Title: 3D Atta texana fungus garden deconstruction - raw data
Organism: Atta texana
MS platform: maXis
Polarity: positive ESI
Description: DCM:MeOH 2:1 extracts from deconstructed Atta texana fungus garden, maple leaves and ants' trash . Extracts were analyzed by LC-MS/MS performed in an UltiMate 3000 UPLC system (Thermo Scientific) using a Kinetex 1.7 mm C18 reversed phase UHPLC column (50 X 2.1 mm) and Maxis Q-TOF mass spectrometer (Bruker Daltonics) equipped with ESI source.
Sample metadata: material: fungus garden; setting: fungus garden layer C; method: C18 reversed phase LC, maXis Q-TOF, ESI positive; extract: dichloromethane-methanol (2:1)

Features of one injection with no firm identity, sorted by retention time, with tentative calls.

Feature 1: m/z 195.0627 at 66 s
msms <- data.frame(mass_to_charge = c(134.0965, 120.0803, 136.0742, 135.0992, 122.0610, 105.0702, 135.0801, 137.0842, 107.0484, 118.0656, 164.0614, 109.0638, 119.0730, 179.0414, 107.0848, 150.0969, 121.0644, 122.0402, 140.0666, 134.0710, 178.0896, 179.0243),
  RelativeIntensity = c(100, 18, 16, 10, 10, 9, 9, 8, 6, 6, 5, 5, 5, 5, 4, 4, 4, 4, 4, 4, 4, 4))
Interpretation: Fragments with one fitting formula: 118.0656 C8H8N+.

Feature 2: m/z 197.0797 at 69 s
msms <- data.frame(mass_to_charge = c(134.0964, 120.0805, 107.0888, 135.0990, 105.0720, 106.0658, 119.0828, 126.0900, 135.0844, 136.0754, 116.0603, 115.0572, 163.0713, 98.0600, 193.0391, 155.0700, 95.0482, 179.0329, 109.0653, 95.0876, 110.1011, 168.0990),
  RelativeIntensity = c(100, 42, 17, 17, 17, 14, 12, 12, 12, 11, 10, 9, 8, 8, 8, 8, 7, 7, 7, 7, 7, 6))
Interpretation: Fragments with one fitting formula: 134.0964 C9H12N+, 120.0805 C8H10N+, 109.0653 C7H9O+, 106.0658 C7H8N+. Possible markers: 120.0805 (phenylalanine immonium).

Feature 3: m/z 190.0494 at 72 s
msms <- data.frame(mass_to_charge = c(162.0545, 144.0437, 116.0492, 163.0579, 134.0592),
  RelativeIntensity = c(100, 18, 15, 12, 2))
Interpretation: [M+H]+ of C10H7NO3, probably Kynurenic acid, O=C(O)c1cc(=O)c2ccccc2[nH]1. Class: Quinolines and derivatives.
Possible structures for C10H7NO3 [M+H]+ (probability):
  80% Kynurenic acid, O=C(O)c1cc(=O)c2ccccc2[nH]1
  5% 8-hydroxy-2-quinolinecarboxylic acid, O=C(O)c1ccc2cccc(O)c2n1
  15% other
Annotated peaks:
  162.0545 C9H8NO2+ (loss of CO)
  144.0437 C9H6NO+ (loss of CH2O2)
  116.0492 C8H6N+ (loss of C2H2O3)

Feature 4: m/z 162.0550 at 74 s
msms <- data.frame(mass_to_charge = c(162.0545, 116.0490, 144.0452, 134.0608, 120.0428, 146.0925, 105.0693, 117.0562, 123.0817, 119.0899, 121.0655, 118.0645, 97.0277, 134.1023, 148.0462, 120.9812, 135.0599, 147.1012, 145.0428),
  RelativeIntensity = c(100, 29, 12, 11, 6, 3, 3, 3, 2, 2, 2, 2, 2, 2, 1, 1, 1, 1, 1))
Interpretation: Ion C9H8NO2+, likely [M+H]+ of C9H7NO2; structure open. This scan alone may not settle the call.
Possible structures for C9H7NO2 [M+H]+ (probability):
  26% 2,8-Quinolinediol, O=c1ccc2cccc(O)c2[nH]1
  7% 3-hydroxy-1H-quinolin-2-one, O=c1[nH]c2ccccc2cc1O
  4% 2,4-Quinolinediol, Oc1cc(O)c2ccccc2n1
  63% other
Annotated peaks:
  162.0545 C9H8NO2+ precursor
  144.0452 C9H6NO+ (loss of H2O)
  134.0608 C8H8NO+ (loss of CO)
  118.0645 C8H8N+ (loss of CO2)
  116.0490 C8H6N+ (loss of CH2O2)
  97.0277 C5H5O2+ (loss of C4H3N)

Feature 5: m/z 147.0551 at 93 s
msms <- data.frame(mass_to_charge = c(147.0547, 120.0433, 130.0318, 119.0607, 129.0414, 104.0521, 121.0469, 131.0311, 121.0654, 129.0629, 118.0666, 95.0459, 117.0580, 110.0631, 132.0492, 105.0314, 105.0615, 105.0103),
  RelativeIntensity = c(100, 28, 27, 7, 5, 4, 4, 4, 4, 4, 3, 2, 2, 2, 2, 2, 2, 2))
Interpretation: Ion C8H7N2O+, likely [M+H]+ of C8H6N2O; structure open.

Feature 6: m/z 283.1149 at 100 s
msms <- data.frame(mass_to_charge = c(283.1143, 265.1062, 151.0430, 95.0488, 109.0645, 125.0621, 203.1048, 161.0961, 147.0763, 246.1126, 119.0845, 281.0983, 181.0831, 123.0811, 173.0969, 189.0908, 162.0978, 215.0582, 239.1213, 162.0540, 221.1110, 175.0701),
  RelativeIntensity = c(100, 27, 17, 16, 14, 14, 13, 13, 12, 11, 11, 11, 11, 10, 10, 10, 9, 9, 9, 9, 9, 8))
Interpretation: Best ion formula, uncertain: C12H20NaO6+.

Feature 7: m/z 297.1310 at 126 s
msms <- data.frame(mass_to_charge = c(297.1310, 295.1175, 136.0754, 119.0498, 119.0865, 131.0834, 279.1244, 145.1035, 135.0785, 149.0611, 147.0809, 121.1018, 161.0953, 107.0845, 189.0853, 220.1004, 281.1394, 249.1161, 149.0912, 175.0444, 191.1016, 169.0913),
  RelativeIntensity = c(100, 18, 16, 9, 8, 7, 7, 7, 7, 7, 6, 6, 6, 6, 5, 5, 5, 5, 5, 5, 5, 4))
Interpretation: Best ion formula, uncertain: C13H22NaO6+. This scan alone may not settle the call.

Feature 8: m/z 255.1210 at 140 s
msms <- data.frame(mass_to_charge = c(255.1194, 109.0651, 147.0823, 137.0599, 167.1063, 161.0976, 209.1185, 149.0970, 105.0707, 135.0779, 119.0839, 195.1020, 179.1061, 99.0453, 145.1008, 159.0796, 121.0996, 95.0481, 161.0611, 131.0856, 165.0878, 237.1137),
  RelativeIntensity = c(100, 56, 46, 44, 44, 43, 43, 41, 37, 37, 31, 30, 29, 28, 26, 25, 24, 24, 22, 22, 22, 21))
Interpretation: Fragments with one fitting formula: 131.0856 C10H11+.

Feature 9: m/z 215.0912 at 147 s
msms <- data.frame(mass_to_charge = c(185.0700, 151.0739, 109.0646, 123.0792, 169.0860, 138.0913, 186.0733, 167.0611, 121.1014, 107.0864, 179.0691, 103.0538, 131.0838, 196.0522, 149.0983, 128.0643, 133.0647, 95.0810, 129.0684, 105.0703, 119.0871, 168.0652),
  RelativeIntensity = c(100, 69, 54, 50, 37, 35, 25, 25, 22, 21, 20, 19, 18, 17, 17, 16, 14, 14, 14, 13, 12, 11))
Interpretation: Best ion formula, uncertain: C10H15O5+. This scan alone may not settle the call.

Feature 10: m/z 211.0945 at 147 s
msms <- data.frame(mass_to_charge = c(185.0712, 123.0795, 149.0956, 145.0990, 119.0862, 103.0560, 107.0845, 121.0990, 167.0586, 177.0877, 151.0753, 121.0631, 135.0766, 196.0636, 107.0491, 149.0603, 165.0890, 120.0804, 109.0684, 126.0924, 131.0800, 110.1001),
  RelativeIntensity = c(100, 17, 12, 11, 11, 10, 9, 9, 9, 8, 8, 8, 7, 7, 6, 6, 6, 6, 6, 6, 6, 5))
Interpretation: Fragments with one fitting formula: 120.0804 C8H10N+.

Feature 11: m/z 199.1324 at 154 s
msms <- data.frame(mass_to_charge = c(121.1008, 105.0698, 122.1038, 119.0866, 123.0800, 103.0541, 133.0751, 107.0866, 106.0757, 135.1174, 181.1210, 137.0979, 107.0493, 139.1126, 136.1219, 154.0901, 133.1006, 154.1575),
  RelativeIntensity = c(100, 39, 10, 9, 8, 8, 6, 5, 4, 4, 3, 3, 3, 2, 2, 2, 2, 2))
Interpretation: Ion C11H19O3+, likely [M+H]+ of C11H18O3; structure open.
Possible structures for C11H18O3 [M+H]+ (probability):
  23% CC1(C)CC(O)CC2(C)OC(=O)CC12
  77% other
Annotated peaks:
  123.0800 C8H11O+ (loss of C3H8O2)
  105.0698 C8H9+ (loss of C3H10O3)
  103.0541 C8H7+ (loss of C3H12O3)

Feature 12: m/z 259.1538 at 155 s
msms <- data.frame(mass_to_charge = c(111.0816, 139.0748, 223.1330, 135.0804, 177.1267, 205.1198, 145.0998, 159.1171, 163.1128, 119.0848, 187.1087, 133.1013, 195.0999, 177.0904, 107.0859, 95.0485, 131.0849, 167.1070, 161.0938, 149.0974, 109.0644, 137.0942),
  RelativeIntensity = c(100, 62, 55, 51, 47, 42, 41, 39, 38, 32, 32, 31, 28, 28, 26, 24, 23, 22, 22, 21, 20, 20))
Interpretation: Ion C13H23O5+, likely [M+H]+ of C13H22O5; structure open.
Annotated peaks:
  223.1330 C13H19O3+ (loss of 2 H2O)
  177.1267 C12H17O+ (loss of CH6O4)
  177.0904 C11H13O2+ (loss of C2H10O3)
  167.1070 C10H15O2+ (loss of C3H8O3)
  159.1171 C12H15+
  139.0748 C8H11O2+
  135.0804 C9H11O+
  131.0849 C10H11+
  119.0848 C9H11+
  109.0644 C7H9O+
  107.0859 C8H11+
  95.0485 C6H7O+

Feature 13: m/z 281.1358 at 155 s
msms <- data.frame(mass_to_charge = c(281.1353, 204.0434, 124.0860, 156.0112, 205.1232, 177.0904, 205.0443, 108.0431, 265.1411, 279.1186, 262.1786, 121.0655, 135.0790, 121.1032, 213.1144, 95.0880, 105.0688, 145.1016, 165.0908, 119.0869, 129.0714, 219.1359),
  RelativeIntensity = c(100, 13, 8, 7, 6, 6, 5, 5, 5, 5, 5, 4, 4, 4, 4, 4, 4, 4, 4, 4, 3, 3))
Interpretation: Best ion formula, uncertain: C13H22NaO5+. Another ion of the same compound would help confirm this.

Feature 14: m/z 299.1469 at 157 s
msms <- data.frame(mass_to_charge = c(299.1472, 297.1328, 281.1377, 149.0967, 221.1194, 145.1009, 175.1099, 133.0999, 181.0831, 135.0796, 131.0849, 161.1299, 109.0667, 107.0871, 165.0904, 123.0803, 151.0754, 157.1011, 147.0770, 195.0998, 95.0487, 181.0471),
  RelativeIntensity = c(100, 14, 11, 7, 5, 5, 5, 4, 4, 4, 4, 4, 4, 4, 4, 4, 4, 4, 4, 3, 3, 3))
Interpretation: Best ion formula, uncertain: C15H23O6+. Another ion of the same compound would help confirm this.

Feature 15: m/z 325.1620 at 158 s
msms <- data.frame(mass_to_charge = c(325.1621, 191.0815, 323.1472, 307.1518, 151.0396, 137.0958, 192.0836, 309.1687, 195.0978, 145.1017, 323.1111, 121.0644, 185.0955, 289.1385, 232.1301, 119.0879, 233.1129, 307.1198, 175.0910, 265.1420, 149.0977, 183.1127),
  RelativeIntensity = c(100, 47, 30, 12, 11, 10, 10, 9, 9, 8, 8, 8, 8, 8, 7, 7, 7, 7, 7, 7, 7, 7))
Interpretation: Best ion formula, uncertain: C15H26NaO6+. This scan alone may not settle the call.

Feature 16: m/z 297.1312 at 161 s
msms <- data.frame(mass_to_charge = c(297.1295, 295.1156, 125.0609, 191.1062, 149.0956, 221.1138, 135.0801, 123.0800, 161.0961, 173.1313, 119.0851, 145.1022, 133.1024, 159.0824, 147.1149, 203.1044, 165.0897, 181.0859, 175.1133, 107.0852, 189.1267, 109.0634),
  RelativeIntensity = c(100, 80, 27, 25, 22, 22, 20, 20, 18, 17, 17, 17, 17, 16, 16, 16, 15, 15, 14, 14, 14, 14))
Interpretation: Precursor loses C5H8O4 to 165.0897. Fragments with one fitting formula: 119.0851 C9H11+, 107.0852 C8H11+.

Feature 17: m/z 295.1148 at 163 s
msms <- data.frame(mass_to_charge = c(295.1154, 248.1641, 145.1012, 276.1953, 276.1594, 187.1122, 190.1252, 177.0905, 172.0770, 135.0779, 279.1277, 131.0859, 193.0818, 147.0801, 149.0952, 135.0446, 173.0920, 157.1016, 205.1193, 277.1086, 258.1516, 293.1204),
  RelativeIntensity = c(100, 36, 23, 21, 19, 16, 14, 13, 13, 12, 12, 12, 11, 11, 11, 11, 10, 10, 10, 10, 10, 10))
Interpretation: Best ion formula, uncertain: C13H20NaO6+.

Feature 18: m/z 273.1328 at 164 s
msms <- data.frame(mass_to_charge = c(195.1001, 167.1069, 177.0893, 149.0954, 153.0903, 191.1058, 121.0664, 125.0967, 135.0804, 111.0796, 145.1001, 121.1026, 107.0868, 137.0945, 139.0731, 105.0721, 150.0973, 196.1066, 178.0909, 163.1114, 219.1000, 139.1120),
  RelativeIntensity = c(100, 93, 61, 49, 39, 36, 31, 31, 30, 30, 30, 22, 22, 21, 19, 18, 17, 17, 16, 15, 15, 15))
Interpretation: Ion C13H21O6+, likely [M+H]+ of C13H20O6; structure open.

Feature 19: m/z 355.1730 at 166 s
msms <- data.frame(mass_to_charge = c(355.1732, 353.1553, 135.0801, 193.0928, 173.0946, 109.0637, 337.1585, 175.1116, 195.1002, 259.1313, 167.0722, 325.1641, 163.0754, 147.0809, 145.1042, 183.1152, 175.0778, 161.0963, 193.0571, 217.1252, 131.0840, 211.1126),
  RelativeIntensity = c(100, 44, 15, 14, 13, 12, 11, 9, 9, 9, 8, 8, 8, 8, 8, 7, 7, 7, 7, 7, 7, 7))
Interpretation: Best ion formula, uncertain: C16H28NaO7+. This scan alone may not settle the call.

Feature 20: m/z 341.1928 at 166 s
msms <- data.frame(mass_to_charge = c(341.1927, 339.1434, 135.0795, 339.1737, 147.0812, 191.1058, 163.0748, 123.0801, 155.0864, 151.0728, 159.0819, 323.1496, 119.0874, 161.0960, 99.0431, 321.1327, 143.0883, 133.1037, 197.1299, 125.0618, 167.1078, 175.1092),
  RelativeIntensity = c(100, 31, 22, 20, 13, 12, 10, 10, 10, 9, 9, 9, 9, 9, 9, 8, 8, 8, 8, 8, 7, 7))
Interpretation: Unknown.

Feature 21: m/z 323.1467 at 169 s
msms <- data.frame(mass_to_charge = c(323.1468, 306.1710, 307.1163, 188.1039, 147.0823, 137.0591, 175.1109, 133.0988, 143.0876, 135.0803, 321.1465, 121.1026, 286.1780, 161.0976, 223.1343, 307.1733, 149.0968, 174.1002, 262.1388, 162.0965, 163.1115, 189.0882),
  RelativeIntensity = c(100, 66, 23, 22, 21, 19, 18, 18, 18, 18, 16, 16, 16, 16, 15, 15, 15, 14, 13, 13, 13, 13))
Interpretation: Best ion formula, uncertain: C15H24NaO6+. This scan alone may not settle the call.

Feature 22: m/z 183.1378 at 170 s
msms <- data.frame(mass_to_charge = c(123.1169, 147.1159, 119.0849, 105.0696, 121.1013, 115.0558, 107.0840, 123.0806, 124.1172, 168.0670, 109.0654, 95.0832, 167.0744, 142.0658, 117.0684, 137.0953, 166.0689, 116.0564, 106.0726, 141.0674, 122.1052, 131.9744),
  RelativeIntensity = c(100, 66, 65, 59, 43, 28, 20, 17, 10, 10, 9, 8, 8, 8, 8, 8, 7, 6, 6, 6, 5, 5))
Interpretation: Ion C11H19O2+, likely [M+H]+ of C11H18O2; structure open.
Annotated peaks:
  137.0953 C9H13O+ (loss of C2H6O)
  123.1169 C9H15+ (loss of C2H4O2)
  123.0806 C8H11O+ (loss of C3H8O)
  119.0849 C9H11+ (loss of C2H8O2)
  109.0654 C7H9O+ (loss of C4H10O)
  105.0696 C8H9+ (loss of C3H10O2)
